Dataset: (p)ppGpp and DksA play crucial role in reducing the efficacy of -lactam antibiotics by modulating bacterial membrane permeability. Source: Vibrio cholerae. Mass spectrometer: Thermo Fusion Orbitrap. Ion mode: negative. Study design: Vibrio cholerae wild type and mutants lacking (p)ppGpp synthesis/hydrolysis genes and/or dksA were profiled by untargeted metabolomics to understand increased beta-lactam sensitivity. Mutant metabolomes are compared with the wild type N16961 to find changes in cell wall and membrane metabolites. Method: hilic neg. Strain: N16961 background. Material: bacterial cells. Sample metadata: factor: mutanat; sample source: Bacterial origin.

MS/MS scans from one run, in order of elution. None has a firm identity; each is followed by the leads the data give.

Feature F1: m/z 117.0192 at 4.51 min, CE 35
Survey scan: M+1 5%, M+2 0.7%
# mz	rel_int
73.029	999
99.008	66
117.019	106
Mass differences fit CO2 to 73.029. Likely Succinic acid, O=C(O)CCC(=O)O (C4H6O4, [M-H]-). (p = 0.72).
Ranked candidates for C4H6O4 [M-H]-: 72% Succinic acid, O=C(O)CCC(=O)O | 28% other

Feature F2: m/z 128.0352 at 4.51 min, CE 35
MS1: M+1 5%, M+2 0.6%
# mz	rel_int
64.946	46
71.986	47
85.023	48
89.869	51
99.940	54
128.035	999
Ion formula C5H6NO3-; adduct and structure open. This scan alone may not settle the call.

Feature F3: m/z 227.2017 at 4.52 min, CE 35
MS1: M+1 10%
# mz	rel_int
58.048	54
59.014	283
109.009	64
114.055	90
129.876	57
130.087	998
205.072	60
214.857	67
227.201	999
C14H27O2-; most likely C14H28O2 as [M-H]-. No structure assigned.

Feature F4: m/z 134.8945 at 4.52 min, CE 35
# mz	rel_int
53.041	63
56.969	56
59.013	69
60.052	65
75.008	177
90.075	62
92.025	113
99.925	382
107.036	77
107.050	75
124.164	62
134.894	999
No confident formula. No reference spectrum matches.

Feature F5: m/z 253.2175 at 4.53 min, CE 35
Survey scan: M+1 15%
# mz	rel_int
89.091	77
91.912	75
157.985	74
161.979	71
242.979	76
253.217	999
Ion formula probably C16H29O2-.

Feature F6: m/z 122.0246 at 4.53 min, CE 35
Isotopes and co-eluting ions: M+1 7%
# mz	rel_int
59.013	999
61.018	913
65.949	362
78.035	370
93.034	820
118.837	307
Mass differences fit CO2 to 78.035. C6H4NO2-; most likely C6H5NO2 as [M-H]-. No structure assigned.

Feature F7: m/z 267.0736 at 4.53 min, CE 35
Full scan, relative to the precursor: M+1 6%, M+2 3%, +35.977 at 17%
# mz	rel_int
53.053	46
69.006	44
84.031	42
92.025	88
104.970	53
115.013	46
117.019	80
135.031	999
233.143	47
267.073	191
Mass differences fit C5H8O4 to 135.031. Tentatively Inosine, O=c1nc[nH]c2c1ncn2C1OC(CO)C(O)C1O or a related isomer (C10H12N4O5, [M-H]-). (p = 0.59).
Ranked candidates for C10H12N4O5 [M-H]-: 35% Inosine, O=c1nc[nH]c2c1ncn2C1OC(CO)C(O)C1O | 7% Allopurinol riboside, OCC1OC(n2ncc3c(O)ncnc32)C(O)C1O | 4% 2-(hydroxymethyl)-5-(7H-purin-6-yloxy)oxolane-3,4-diol, OCC1OC(Oc2ncnc3nc[nH]c23)C(O)C1O | 54% other

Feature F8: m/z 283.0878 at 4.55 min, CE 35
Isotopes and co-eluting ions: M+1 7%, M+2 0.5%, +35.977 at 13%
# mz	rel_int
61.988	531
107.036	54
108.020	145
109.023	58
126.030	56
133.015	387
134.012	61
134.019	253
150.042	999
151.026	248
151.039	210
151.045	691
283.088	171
Mass differences fit C5H8O4 to 151.045. Ion formula C10H12N5O5-; adduct and structure open. What was isolated is the M+1 isotope of that ion. (p = 0.97)

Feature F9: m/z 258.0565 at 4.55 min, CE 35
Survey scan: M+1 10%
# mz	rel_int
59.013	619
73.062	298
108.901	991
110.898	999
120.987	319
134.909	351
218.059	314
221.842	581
Ion formula C8H15ClNO6-; adduct and structure open. What was isolated is the M+2 isotope of that ion.

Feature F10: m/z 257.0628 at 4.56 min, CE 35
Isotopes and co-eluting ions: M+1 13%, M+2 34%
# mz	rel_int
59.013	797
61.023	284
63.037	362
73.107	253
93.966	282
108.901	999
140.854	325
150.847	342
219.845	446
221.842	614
Ion formula C8H15ClNO6-; adduct and structure open. What was isolated is the M+1 isotope of that ion.

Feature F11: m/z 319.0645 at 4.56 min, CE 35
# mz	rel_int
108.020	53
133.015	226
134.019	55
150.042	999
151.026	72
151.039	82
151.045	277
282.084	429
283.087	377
Mass differences fit HCl to 283.087. Likely Guanosine, Nc1nc2c(ncn2C2OC(CO)C(O)C2O)c(=O)[nH]1 (C10H13N5O5, [M+Cl]-). What was isolated is the M+1 isotope of that ion. (p = 0.81)

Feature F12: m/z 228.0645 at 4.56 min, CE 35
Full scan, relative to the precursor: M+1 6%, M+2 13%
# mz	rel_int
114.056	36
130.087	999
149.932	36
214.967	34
Mass differences fit H3PO4 to 130.087. Ion formula probably C6H15NO6P-. (p = 0.53)

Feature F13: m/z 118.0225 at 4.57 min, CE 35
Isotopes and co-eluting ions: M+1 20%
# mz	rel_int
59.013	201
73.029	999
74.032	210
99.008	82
Likely Succinic acid, O=C(O)CCC(=O)O (C4H6O4, [M-H]-). What was isolated is the M+1 isotope of that ion. (p = 0.82)

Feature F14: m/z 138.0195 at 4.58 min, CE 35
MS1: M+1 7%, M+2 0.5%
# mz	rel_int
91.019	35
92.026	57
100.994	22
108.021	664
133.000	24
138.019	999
C6H4NO3-; most likely C6H5NO3 as [M-H]-. No structure assigned.

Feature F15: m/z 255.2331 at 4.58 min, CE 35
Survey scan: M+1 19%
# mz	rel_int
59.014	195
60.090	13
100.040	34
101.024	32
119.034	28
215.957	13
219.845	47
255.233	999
C16H31O2-; most likely C16H32O2 as [M-H]-. No structure assigned. (p = 0.78)
